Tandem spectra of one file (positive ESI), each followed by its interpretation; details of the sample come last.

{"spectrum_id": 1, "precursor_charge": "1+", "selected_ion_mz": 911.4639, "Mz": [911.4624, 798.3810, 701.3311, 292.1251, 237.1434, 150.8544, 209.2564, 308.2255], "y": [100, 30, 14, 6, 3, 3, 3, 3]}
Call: [M+Na]+ of C46H64N8O10; a weak lead is CCC(C)C(NC(=O)C1CCCN1C(=O)CNC(=O)C1CCCN1C(=O)C(Cc1ccccc1)NC(=O)C1CCCN1C(=O)C(Cc1ccc(O)cc1)NC(=O)C(N)C(C)C)C(=O)O or something close to it. Class: Carboxylic acids and derivatives. A better scan would help confirm this. Retention time: 195 s.
Ranked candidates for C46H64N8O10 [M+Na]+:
CCC(C)C(NC(=O)C1CCCN1C(=O)CNC(=O)C1CCCN1C(=O)C(Cc1ccccc1)NC(=O)C1CCCN1C(=O)C(Cc1ccc(O)cc1)NC(=O)C(N)C(C)C)C(=O)O: 0.52
none of these: 0.48
Assigned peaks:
m/z 292.1251 C9H18N5O6+
m/z 308.2255 C21H28N2+•
m/z 911.4624 precursor

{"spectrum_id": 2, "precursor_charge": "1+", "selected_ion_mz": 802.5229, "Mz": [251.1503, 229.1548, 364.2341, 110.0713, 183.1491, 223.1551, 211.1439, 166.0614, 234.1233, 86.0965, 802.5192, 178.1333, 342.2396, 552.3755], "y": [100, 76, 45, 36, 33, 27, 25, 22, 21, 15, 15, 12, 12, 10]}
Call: [M+H]+ of C40H67N9O8; a weak lead is CC(C)CC(N)C(=O)NC(Cc1cnc[nH]1)C(=O)NC(CC(C)C)C(=O)N1CCCC1C(=O)NC(CC(C)C)C(=O)N1CCCC1C(=O)NC(CC(C)C)C(=O)O or something close to it. Class: Polypeptides. Retention time: 195 s.
Ranked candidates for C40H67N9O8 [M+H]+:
CC(C)CC(N)C(=O)NC(Cc1cnc[nH]1)C(=O)NC(CC(C)C)C(=O)N1CCCC1C(=O)NC(CC(C)C)C(=O)N1CCCC1C(=O)NC(CC(C)C)C(=O)O: 0.58
none of these: 0.42
Assigned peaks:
m/z 86.0965 C5H12N+
m/z 110.0713 C5H8N3+
m/z 166.0614 C7H8N3O2+
m/z 178.1333 C10H16N3+
m/z 183.1491 C10H19N2O+
m/z 211.1439 C11H19N2O2+
m/z 229.1548 C11H21N2O3+
m/z 234.1233 C12H16N3O2+
m/z 802.5192 precursor

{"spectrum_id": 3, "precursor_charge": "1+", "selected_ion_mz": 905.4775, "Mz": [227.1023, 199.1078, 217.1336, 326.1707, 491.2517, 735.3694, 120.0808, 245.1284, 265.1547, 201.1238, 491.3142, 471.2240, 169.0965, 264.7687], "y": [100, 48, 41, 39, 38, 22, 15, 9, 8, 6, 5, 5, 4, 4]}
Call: [M+H]+ of C46H64N8O11; a weak lead is CC(NC(=O)C(N)C(C)C)C(=O)N1CCCC1C(=O)NC(Cc1ccccc1)C(=O)N1CCCC1C(=O)NC(CCC(=O)O)C(=O)NC(C(=O)NC(Cc1ccccc1)C(=O)O)C(C)C or something close to it. Class: Carboxylic acids and derivatives. Retention time: 195 s.
Ranked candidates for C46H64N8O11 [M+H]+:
CC(NC(=O)C(N)C(C)C)C(=O)N1CCCC1C(=O)NC(Cc1ccccc1)C(=O)N1CCCC1C(=O)NC(CCC(=O)O)C(=O)NC(C(=O)NC(Cc1ccccc1)C(=O)O)C(C)C: 0.24
none of these: 0.76
Assigned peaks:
m/z 120.0808 C8H10N+
m/z 169.0965 C8H13N2O2+
m/z 199.1078 C9H15N2O3+
m/z 201.1238 C9H17N2O3+
m/z 217.1336 C13H17N2O+
m/z 227.1023 C10H15N2O4+
m/z 245.1284 C14H17N2O2+
m/z 265.1547 C14H21N2O3+
m/z 326.1707 C15H24N3O5+

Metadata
Organisms in the study include: Pseudomonas, Bacillus
Mass spectrometer: Q Exactive
Time: 24 hours
Medium: LB
Title: Pseud Bac timecourse
